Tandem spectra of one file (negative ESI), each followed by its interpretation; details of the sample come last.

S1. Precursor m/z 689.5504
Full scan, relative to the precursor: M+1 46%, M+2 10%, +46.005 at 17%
strong (>30%): 127.0511 [C5H7N2O2-] 689.5475 [C41H73N2O6- precursor]
medium (5-30%): 145.0617 [C5H9N2O3-] 281.2481 [C18H33O2-] 283.2639 [C18H35O2-] 405.2758 [C23H37N2O4-] 407.2914 [C23H39N2O4-] 671.5389 [C41H71N2O5-]
weak (<5%): 121.1173 128.0350 [C5H6NO3-] 207.8940 317.2583 [C20H33N2O-] 335.2672 361.2861 [C22H37N2O2-] 379.2965 [C22H39N2O3-] 381.3120 [C22H41N2O3-] 536.2952
Best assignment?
Tentative composition C41H73N2O6-. It comes off at 10.5 min. Energy setting: 30.

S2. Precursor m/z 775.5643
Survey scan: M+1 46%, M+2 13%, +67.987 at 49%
strong (>30%): 168.0429 [C4H11NO4P-] 715.5395 [C39H76N2O7P-]
medium (5-30%): 78.9586 [O3P-] 227.2018 [C14H27O2-] 228.2048 279.2327 [C18H31O2-] 280.2357
weak (<5%): 83.9804 186.1030 215.0990 251.2017 [C16H27O2-] 255.2337 331.0446 406.7793 592.8370 639.9888 698.3715
Best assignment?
Likely the lipid SM 35:2;O3 (C40H79N2O7P, [M+HCOO]-). It comes off at 10.6 min. Energy setting: 30.

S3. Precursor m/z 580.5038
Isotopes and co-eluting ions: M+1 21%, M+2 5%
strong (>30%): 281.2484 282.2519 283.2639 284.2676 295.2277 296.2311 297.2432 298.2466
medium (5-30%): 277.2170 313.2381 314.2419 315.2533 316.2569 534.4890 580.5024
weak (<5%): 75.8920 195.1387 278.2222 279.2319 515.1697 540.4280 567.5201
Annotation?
Tentative composition C36H67O5-. What was isolated is the M+1 isotope of that ion. It comes off at 10.8 min. Energy setting: 30.

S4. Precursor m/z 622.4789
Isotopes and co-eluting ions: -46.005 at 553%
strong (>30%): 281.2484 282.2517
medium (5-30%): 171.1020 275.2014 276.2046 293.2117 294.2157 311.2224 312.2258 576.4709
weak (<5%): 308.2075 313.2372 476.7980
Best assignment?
Tentative composition C37H65O7-. What was isolated is the M+1 isotope of that ion. It comes off at 10.6 min. Energy setting: 30.

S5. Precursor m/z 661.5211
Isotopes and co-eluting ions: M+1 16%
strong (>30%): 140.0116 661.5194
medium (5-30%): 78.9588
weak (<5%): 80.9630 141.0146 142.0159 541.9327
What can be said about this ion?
Likely the lipid PE-Cer 34:1;O2 (C36H73N2O6P, [M-H]-). What was isolated is the M+2 isotope of that ion. It comes off at 10.7 min. Energy setting: 30.

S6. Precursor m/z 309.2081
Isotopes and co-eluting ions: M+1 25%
strong (>30%): 137.0969 [C9H13O-] 148.8149 148.8234 148.8334 148.8434 148.8521 148.8616 152.0837 [C9H12O2-•] 165.1276 [C11H17O-] 171.1022 [C9H15O3-] 209.1543 [C13H21O2-] 291.1963 [C18H27O3-] 300.8566
medium (5-30%): 99.0084 [C4H3O3-] 127.8340 136.9841 139.1130 [C9H15O-] 155.1073 [C9H15O2-] 183.1392 [C11H19O2-]
Which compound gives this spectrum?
Ion formula C18H29O4-; adduct and structure open. It comes off at 10.6 min. Energy setting: 30.

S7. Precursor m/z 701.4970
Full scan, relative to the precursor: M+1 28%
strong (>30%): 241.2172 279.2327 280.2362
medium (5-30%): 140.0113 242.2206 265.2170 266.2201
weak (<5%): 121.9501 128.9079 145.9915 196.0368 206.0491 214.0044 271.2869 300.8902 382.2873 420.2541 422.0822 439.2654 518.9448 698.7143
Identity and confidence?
Tentative composition C38H71NO8P-. It comes off at 10.5 min. Energy setting: 30.

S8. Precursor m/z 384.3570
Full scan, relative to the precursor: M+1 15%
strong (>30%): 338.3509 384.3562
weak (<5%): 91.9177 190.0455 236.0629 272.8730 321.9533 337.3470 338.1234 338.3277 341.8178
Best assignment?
Ion formula C24H47O3-; adduct and structure open. What was isolated is the M+1 isotope of that ion. It comes off at 10.7 min. Energy setting: 30.

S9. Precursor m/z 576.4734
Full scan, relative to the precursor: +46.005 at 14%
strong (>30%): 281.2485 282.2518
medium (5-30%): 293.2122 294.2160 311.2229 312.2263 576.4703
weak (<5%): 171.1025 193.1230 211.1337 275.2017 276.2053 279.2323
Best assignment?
Tentative composition C36H63O5-. What was isolated is the M+1 isotope of that ion. It comes off at 10.5 min. Energy setting: 30.

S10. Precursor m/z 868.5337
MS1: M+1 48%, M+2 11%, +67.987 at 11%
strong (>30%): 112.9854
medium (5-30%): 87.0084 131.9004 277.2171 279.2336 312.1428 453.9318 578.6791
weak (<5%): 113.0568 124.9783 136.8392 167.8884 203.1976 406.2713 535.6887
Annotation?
Tentative composition C46H79NO12P-. This scan alone may not settle the call. Much of the strong signal is not assigned to this ion. It comes off at 10.6 min. Energy setting: 30.

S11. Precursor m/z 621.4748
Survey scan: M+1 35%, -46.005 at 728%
strong (>30%): 281.2484 [C18H33O2-]
medium (5-30%): 293.2120 [C18H29O3-] 311.2226 [C18H31O4-] 575.4680 [C36H63O5-]
weak (<5%): 171.1023 275.2020 [C18H27O2-]
Annotation?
Tentative composition C37H65O7-. It comes off at 10.5 min. Energy setting: 30.

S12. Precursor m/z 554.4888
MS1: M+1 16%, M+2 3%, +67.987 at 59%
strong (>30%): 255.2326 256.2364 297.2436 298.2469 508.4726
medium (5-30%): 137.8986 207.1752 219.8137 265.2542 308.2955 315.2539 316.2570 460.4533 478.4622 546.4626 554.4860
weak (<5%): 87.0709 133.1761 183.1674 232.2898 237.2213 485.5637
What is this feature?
Ion formula C34H65O5-; adduct and structure open. What was isolated is the M+1 isotope of that ion. It comes off at 10.7 min. Energy setting: 30.

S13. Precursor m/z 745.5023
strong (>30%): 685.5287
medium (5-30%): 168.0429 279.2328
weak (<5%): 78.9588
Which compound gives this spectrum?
Tentative composition C40H74O10P-. Another ion of the same compound would help confirm this. The spectrum may be mixed. It comes off at 10.5 min. Energy setting: 30.

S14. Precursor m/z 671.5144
strong (>30%): 140.0116 [C2H7NO4P-] 152.9956 [C3H6O5P-] 255.2328 [C16H31O2-] 279.2329 [C18H31O2-] 671.5133 [C37H72N2O6P- precursor]
medium (5-30%): 78.9588 [O3P-] 391.2252 [C19H36O6P-] 409.2358
weak (<5%): 76.9670 78.8876 247.8181 266.2523 280.2361 415.2250 428.1943 488.4422 524.5519 543.9207 548.2018
What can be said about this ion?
Likely formula C37H73N2O6P ([M-H]-, ion C37H72N2O6P-). The spectrum may be mixed. It comes off at 10.8 min. Energy setting: 30.

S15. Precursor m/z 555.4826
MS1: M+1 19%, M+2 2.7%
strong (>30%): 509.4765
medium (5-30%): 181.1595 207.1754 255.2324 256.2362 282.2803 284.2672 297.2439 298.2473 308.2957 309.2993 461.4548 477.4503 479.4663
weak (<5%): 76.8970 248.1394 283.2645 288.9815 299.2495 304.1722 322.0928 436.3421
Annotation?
Ion formula C33H64NO5-; adduct and structure open. What was isolated is the M+1 isotope of that ion. It comes off at 10.7 min. Energy setting: 30.

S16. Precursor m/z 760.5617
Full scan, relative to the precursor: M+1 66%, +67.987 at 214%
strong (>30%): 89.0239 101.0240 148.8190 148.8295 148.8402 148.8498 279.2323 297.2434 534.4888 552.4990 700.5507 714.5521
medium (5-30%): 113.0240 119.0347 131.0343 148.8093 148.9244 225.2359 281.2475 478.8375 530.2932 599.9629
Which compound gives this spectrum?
No confident formula. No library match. It comes off at 10.6 min. Energy setting: 30.

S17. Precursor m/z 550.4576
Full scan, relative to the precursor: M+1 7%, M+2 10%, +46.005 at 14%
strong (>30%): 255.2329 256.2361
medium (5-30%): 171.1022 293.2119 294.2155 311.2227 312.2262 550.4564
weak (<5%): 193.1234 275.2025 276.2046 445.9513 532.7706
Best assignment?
Ion formula C34H61O5-; adduct and structure open. What was isolated is the M+1 isotope of that ion. It comes off at 10.5 min. Energy setting: 30.

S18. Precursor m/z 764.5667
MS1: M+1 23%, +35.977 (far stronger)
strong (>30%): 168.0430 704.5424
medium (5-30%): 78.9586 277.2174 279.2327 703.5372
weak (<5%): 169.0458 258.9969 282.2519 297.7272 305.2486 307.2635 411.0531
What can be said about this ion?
Tentative composition C40H80N2O9P-. What was isolated is the M+1 isotope of that ion. It comes off at 10.5 min. Energy setting: 30.

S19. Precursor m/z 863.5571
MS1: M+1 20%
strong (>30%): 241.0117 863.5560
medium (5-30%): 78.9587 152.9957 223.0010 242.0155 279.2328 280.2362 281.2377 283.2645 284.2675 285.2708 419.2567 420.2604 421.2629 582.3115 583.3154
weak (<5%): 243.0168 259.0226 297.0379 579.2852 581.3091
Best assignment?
Likely the lipid PI 36:2 (C45H83O13P, [M-H]-). What was isolated is the M+2 isotope of that ion. It comes off at 10.6 min. Energy setting: 30.

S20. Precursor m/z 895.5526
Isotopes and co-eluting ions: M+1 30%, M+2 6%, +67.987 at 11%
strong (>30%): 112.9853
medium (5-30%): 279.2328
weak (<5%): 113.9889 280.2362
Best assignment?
Tentative composition C45H84O15P-. Another ion of the same compound would help confirm this. Much of the strong signal is not assigned to this ion. It comes off at 10.7 min. Energy setting: 30.

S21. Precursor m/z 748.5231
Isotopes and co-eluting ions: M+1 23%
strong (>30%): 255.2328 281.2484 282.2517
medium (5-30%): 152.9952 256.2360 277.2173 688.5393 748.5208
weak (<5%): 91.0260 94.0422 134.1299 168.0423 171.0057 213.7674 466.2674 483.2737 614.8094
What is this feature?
Tentative composition C40H76O10P-. It comes off at 10.7 min. Energy setting: 30.

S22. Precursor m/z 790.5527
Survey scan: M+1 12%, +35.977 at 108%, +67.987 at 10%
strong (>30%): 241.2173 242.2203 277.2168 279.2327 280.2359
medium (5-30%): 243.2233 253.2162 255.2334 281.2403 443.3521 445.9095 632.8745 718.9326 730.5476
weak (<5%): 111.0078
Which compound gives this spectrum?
Tentative composition C42H79NO10P-. It comes off at 10.8 min. Energy setting: 30.

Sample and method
Species: Helicoverpa armigera
Mass spectrometer: Thermo Fusion Tribrid Orbitrap
Preparation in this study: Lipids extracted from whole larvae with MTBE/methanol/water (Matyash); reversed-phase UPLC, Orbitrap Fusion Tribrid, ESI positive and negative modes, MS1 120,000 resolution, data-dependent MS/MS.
Sample metadata: time: early response (0.5-6 h); material: whole larvae; medium: artificial diet; treatment: artificial diet (control); method: negative mode
Title: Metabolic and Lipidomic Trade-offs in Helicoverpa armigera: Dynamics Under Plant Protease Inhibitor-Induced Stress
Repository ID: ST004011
